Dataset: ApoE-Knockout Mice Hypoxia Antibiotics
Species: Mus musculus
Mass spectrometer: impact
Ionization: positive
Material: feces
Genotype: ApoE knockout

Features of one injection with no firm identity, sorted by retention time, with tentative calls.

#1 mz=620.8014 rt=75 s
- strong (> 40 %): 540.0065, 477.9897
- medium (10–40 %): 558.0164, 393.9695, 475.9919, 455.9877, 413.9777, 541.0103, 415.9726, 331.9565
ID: Likely inorganic or metal-containing ion. Confidence 0.80.

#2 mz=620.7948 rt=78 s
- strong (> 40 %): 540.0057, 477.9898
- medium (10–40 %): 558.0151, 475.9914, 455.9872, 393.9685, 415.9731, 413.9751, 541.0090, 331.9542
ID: Likely inorganic or metal-containing ion. Confidence 0.80.

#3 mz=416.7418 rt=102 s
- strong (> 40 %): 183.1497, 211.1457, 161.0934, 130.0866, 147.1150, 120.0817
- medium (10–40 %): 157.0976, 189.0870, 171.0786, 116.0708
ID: By mass alone: 120.0817 C8H10N+, 116.0708 C5H10NO2+.

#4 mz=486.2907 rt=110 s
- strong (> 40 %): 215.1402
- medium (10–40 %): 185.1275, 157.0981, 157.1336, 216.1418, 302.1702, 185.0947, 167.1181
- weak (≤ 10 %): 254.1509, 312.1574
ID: Likely formula C22H39N5O7 ([M+H]+, ion C22H40N5O7+). Likely class: Polypeptides. A better scan would help confirm this. Confidence 0.80.
Peak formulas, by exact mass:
157.0981 C7H13N2O2+
157.1336 C8H17N2O+
167.1181 C9H15N2O+
185.0947 C11H11N3+•
215.1402 C10H19N2O3+
254.1509 C12H20N3O3+
302.1702 C13H24N3O5+

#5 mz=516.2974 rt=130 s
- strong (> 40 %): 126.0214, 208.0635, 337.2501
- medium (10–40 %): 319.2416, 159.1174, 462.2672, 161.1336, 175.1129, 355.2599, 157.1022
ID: Tentatively taurohyocholic acid, CC(CCC(=O)NCCS(=O)(=O)O)C1CCC2C3C(O)C(O)C4CC(O)CCC4(C)C3CCC12C (C26H45NO7S, [M+H]+). Likely class: Steroids and steroid derivatives. Confidence 0.54.
Peak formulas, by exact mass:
126.0214 C2H8NO3S+
157.1022 C12H13+
159.1174 C12H15+
161.1336 C12H17+
175.1129 C12H15O+
208.0635 C7H14NO4S+
319.2416 C24H31+
462.2672 C26H40NO4S+ loss of 3 H2O
Ranked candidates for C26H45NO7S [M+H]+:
taurohyocholic acid, CC(CCC(=O)NCCS(=O)(=O)O)C1CCC2C3C(O)C(O)C4CC(O)CCC4(C)C3CCC12C, p=54%
CC(CCC(=O)NCCS(=O)(=O)O)C1CCC2C3(O)CCC4CC(O)CCC4(C)C3CC(O)C12C, p=7%
CC(CCC(=O)NCCS(=O)(=O)O)C1CCC2C3C(O)CC4CC(O)CCC4(C)C3(O)CCC12C, p=4%
CC(CCC(=O)NCCS(=O)(=O)O)C1CCC2C3CC(O)C4CC(O)CCC4(C)C3CC(O)C12C, p=3%
not listed, p=32%

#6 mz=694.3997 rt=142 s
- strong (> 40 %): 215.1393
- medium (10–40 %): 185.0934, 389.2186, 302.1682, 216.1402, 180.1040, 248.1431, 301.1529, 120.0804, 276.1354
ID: By mass alone: 120.0804 C8H10N+.

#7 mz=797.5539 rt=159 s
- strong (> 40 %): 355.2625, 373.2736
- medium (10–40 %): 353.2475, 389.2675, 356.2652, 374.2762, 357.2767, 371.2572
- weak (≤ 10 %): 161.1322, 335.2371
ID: By mass alone: 161.1322 C12H17+.

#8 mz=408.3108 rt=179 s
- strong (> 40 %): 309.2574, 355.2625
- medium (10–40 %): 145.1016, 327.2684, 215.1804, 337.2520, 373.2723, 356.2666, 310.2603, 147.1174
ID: Tentatively 12-Ketolithocholic acid, CC(CCC(=O)O)C1CCC2C3CCC4CC(O)CCC4(C)C3CC(=O)C12C (C24H38O4, [M+NH4]+). Likely class: Steroids and steroid derivatives. Confidence 0.56.
Peak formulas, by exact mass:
145.1016 C11H13+
147.1174 C11H15+
215.1804 C16H23+
309.2574 C23H33+ loss of CH9NO4
327.2684 C23H35O+ loss of CH7NO3
337.2520 C24H33O+ loss of H9NO3
355.2625 C24H35O2+ loss of 2 H2O + NH3
373.2723 C24H37O3+ loss of H2O + NH3
Ranked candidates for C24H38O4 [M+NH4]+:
12-Ketolithocholic acid, CC(CCC(=O)O)C1CCC2C3CCC4CC(O)CCC4(C)C3CC(=O)C12C, p=56%
7beta-Hydroxy-12-oxo-5beta-cholan-24-oic Acid, CC(CCC(=O)O)C1CCC2C3C(O)CC4CCCCC4(C)C3CC(=O)C12C, p=7%
3a,7k-chenodeoxy-cholic-acid, CC(CCC(=O)O)C1CCC2C3C(=O)CC4CC(O)CCC4(C)C3CCC12C, p=6%
not listed, p=31%

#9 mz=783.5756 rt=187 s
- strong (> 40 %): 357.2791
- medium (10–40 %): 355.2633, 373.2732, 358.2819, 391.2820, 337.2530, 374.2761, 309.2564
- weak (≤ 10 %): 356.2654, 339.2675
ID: [M+H]+ of C48H78O8; a weak lead is CC(CCC(=O)O)C1CCC2C3C(O)CC4CC(OC(=O)CCC(C)C5CCC6C7C(O)CC8CC(O)CCC8(C)C7CC(O)C56C)CCC4(C)C3CCC12C or something close to it. Confidence 0.51.
Peak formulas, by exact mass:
337.2530 C24H33O+
339.2675 C24H35O+
355.2633 C24H35O2+
357.2791 C24H37O2+
373.2732 C24H37O3+
Ranked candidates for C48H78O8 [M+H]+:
CC(CCC(=O)O)C1CCC2C3C(O)CC4CC(OC(=O)CCC(C)C5CCC6C7C(O)CC8CC(O)CCC8(C)C7CC(O)C56C)CCC4(C)C3CCC12C, p=38%
CC(CCC(=O)OC1CCC2(C)C(C1)CC(O)C1C2CC(O)C2(C)C(C(C)CCC(=O)O)CCC12)C1CCC2C3CCC4CC(O)CCC4(C)C3CC(O)C12C, p=10%
CC(CCC(=O)OC1CCC2(C)C(C1)CC(O)C1C2CC(O)C2(C)C(C(C)CCC(=O)O)CCC12)C1CCC2C3C(O)CC4CC(O)CCC4(C)C3CCC12C, p=7%
not listed, p=45%

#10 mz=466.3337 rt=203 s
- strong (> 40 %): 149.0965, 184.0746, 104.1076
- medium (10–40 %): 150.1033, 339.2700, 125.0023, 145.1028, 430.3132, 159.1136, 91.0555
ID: Precursor loses 2 H2O to 430.3132. By mass alone: 104.1076 C5H14NO+.

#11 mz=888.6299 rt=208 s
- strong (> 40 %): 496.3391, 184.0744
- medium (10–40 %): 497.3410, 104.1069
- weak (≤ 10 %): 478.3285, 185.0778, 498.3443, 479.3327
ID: Likely formula C48H90NO11P ([M+H]+, ion C48H91NO11P+). Confidence 0.75.
Peak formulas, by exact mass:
104.1069 C5H14NO+
184.0744 C5H15NO4P+
478.3285 C24H49NO6P+
496.3391 C24H51NO7P+
Ranked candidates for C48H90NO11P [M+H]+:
CCCCCCCCCCCCCCCCCCCC(=O)OCC(COP(=O)([O-])OCC[N+](C)(C)C)OC(=O)CCCCCCC1C(O)CC(=O)C1C=CC(O)CCCCC, p=4%
CCCCCCCCCCCCCCCCCCCC(=O)OC(COC(=O)CCCCCCC1C(O)CC(=O)C1C=CC(O)CCCCC)COP(=O)([O-])OCC[N+](C)(C)C, p=4%
CCCCCCCCCCCCCCCC(=O)OCC(COP(=O)([O-])OCC[N+](C)(C)C)OC(=O)CCCCCCCCCCC1C(=O)CC(O)C1C=CC(O)CCCCC (in silico), p=3%
not listed, p=89%

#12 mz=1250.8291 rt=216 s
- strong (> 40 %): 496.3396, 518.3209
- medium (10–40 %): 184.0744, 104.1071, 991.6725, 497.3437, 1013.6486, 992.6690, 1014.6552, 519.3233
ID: By mass alone: 104.1071 C5H14NO+.

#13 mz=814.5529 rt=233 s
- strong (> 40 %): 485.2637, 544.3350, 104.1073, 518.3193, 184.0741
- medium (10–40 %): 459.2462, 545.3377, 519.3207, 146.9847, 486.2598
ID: Ion formula probably C44H81NO10P+. Confidence 0.54.
Peak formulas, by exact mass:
104.1073 C5H14NO+
146.9847 C4H4O4P+
184.0741 C5H15NO4P+

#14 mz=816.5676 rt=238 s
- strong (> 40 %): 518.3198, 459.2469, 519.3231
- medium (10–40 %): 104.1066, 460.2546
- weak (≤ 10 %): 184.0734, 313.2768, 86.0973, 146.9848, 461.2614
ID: By mass alone: 104.1066 C5H14NO+, 86.0973 C5H12N+.

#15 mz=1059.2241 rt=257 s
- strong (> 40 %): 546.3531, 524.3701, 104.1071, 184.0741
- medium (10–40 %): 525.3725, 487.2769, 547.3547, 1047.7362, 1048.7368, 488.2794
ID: By mass alone: 104.1071 C5H14NO+.

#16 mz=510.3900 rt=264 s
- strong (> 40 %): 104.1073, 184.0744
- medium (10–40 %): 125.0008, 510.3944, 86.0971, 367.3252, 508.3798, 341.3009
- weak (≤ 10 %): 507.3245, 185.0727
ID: Likely the lipid LPC O-18:0 (C26H56NO6P, [M+H]+). Confidence 0.71.
Peak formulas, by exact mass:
86.0971 C5H12N+
104.1073 C5H14NO+
125.0008 C2H6O4P+
184.0744 C5H15NO4P+
510.3944 C26H57NO6P+ (precursor)

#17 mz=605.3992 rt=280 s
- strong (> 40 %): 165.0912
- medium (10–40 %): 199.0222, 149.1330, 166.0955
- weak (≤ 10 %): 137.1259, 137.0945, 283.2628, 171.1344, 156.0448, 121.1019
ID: Ion formula C35H57O8+; adduct and structure open. A better scan would help confirm this. Confidence 0.92.
Peak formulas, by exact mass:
121.1019 C9H13+
149.1330 C11H17+
165.0912 C10H13O2+
283.2628 C18H35O2+

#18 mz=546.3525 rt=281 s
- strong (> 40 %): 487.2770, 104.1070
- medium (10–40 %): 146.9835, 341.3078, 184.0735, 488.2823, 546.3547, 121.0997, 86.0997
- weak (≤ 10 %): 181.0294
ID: A weak lead: LPC 18:0, C26H54NO7P, [M+Na]+. Confidence 0.50.
Peak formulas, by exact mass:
104.1070 C5H14NO+
146.9835 C4H4O4P+
546.3547 C26H54NNaO7P+ (precursor)

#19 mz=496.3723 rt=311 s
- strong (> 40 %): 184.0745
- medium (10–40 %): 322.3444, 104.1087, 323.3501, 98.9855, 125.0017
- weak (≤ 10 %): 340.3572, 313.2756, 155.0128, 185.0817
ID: Likely formula C25H54NO6P ([M+H]+, ion C25H55NO6P+). A better scan would help confirm this. Confidence 0.75.
Peak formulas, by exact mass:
184.0745 C5H15NO4P+
313.2756 C19H37O3+
340.3572 C22H46NO+
Ranked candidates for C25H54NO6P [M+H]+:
1-O-hexadecyl-2-C-methyl-3-phosphatidylcholine, CCCCCCCCCCCCCCCCOCC(C)(O)COP(=O)([O-])OCC[N+](C)(C)C, p=42%
1-O-Hexadecyl-2-O-methyl-rac-glycero-3-phosphocholine, CCCCCCCCCCCCCCCCOCC(COP(=O)([O-])OCC[N+](C)(C)C)OC, p=5%
not listed, p=53%

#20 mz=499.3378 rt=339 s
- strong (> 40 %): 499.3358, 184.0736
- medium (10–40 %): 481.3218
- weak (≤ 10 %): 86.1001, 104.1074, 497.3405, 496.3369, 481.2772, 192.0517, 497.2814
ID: By mass alone: 104.1074 C5H14NO+.

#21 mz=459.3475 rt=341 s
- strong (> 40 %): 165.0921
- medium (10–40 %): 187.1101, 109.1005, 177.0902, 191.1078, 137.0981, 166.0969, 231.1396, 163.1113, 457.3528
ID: Ion formula probably C29H47O4+. Likely class: Prenol lipids. Confidence 0.77.
Peak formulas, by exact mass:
109.1005 C8H13+
163.1113 C11H15O+
165.0921 C10H13O2+
191.1078 C12H15O2+
231.1396 C15H19O2+

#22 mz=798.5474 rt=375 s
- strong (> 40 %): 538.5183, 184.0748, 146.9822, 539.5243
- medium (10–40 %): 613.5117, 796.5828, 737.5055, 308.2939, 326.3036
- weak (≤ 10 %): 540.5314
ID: Likely the lipid PI-Cer 34:0;O3 (C40H80NO12P, [M+H]+). Confidence 0.71.
Peak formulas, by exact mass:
184.0748 C5H15NO4P+
308.2939 C20H38NO+
538.5183 C34H68NO3+
613.5117 C39H67NO4+•

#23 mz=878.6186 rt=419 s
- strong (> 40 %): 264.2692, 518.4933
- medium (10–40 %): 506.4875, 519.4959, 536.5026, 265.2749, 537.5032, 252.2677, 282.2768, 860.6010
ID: A weak lead: Hex2Cer 34:1;O3, C46H87NO14, [M+H]+. A better scan would help confirm this. Confidence 0.69.
Peak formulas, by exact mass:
252.2677 C17H34N+
264.2692 C18H34N+
518.4933 C34H64NO2+
536.5026 C34H66NO3+
